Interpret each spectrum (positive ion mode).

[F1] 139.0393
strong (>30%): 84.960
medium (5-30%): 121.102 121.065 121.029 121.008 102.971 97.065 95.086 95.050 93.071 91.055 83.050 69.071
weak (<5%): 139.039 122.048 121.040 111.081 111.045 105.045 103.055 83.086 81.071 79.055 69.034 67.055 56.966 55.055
Neutral losses: H2O to 121.029, CO2 to 95.050. C7H7O3+; most likely C7H6O3 as [M+H]+. No structure assigned. Much of the strong signal is not assigned to this ion. Retention time: 6.3 min.

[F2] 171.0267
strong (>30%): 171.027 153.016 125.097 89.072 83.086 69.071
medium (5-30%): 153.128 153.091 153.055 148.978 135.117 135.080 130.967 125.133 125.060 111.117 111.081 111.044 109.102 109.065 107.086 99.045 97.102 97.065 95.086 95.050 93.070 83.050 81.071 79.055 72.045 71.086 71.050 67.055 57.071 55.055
Neutral losses: H2O to 153.016. Ion formula probably C5H8NaO5+. Much of the strong signal is not assigned to this ion. Retention time: 6.3 min.

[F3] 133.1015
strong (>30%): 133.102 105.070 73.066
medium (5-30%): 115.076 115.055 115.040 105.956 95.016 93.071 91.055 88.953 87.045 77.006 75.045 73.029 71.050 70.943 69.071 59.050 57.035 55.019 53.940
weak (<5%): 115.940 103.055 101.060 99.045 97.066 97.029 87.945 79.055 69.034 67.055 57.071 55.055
Neutral losses: C2H4 to 105.070, C3H6 to 91.055. Ion formula C10H13+; adduct and structure open. Retention time: 6.3 min.

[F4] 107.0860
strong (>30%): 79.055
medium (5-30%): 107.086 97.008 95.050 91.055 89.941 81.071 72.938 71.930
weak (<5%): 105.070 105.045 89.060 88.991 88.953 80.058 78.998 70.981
Neutral losses: C2H4 to 79.055. Ion formula probably C8H11+. Retention time: 6.4 min.

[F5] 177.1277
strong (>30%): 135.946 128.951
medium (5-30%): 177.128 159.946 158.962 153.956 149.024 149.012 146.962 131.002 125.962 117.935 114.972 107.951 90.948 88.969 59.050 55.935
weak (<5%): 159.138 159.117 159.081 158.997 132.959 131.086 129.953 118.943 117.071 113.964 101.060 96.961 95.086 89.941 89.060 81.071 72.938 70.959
Ion formula probably C12H17O+. The call may need more than this one scan. Much of the strong signal is not assigned to this ion. Retention time: 6.4 min.

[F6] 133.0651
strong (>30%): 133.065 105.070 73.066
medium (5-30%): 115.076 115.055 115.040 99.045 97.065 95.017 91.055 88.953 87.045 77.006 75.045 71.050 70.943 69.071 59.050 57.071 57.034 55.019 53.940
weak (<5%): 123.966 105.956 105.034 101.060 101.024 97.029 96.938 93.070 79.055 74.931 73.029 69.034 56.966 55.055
Neutral losses: H2O to 115.055, CO to 105.070, C2H2O to 91.055, C6H6 to 55.019. Ion formula C9H9O+; adduct and structure open. Retention time: 6.4 min.

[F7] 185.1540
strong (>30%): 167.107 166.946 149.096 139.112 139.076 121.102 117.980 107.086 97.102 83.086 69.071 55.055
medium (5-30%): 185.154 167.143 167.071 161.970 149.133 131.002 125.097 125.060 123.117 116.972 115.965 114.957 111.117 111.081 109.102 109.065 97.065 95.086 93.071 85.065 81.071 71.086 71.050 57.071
Neutral losses: H2O to 167.143, 2 H2O to 149.133, C2H6O to 139.112. C11H21O2+; most likely C11H20O2 as [M+H]+. No structure assigned. Retention time: 6.4 min.

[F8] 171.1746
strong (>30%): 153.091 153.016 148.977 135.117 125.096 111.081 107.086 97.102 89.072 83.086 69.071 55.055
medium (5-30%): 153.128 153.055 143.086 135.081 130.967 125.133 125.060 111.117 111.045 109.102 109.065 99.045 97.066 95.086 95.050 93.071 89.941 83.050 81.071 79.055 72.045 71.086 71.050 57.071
Neutral losses: C2H6O to 125.133. Ion formula probably C11H23O+. The call may need more than this one scan. Retention time: 6.5 min.

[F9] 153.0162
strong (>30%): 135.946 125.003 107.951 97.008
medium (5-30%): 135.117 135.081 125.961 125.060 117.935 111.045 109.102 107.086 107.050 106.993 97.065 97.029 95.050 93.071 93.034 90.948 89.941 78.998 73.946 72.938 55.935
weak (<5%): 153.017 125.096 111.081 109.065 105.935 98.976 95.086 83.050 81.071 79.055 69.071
Ion formula C5H6NaO4+; adduct and structure open. Another ion of the same compound would help confirm this. Much of the strong signal is not assigned to this ion. Retention time: 6.6 min.

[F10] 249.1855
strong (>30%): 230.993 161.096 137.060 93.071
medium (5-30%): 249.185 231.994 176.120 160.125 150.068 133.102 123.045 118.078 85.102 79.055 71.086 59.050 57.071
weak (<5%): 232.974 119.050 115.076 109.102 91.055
C16H25O2+; most likely C16H24O2 as [M+H]+. No structure assigned. Retention time: 6.7 min.

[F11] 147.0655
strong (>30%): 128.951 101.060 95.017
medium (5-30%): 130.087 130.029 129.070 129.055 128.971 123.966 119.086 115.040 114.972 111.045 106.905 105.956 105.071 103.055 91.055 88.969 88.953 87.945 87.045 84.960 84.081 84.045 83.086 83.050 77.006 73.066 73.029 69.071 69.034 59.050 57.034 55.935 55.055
Neutral losses: 2 H2O to 111.045, CH2O2 to 101.060, CH2O2 + H2O to 83.050. Small ions: 101.060 C5H9O2+, 73.029 C3H5O2+, 59.050 C3H7O+. Formula: undetermined. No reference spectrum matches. Retention time: 6.7 min.

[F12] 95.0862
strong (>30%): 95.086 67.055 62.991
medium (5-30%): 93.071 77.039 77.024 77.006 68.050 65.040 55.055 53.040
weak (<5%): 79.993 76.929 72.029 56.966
Neutral losses: C2H4 to 67.055. Ion formula probably C7H11+. Another ion of the same compound would help confirm this. Retention time: 6.7 min.

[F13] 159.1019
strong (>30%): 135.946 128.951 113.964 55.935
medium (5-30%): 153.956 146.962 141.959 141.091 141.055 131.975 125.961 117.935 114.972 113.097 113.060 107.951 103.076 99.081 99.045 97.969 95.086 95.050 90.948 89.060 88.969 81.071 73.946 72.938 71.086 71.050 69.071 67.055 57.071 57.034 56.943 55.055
Neutral losses: C2H6O to 113.060, CH2O2 + H2O to 95.086. C8H15O3+; most likely C8H14O3 as [M+H]+. No structure assigned. Much of the strong signal is not assigned to this ion. Retention time: 6.7 min.

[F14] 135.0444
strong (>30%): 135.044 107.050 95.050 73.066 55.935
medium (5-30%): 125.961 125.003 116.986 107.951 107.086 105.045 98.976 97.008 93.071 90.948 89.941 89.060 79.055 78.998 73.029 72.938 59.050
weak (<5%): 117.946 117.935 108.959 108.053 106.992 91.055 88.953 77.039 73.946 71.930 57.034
Neutral losses: CO to 107.050. Ion formula C8H7O2+; adduct and structure open. Retention time: 6.8 min.

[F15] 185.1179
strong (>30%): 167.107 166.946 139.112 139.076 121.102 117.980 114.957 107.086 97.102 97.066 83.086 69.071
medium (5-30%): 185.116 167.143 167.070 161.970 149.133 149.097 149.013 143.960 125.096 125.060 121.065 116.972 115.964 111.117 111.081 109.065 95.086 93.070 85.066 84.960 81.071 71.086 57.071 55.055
Neutral losses: H2O to 167.107, CH2O2 to 139.112, C2H6O to 139.076, CH2O2 + H2O to 121.102. C10H17O3+; most likely C10H16O3 as [M+H]+. No structure assigned. Retention time: 6.8 min.

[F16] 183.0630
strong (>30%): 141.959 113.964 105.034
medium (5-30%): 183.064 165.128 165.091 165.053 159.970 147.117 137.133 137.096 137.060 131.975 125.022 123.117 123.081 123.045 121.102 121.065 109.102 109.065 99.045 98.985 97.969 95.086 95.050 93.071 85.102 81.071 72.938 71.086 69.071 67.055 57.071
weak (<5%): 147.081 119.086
Ion formula C7H12NaO4+; adduct and structure open. Another ion of the same compound would help confirm this. Much of the strong signal is not assigned to this ion. Retention time: 6.8 min.

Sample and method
Source given for the study: C57BL/6
Mass spectrometer: Q-Exactive
Preparation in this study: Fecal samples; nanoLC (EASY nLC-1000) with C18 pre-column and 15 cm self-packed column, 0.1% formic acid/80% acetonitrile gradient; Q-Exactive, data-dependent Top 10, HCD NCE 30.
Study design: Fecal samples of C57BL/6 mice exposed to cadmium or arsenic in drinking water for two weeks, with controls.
Sample metadata: method: nanoLC Q-Exactive positive DDA
Title: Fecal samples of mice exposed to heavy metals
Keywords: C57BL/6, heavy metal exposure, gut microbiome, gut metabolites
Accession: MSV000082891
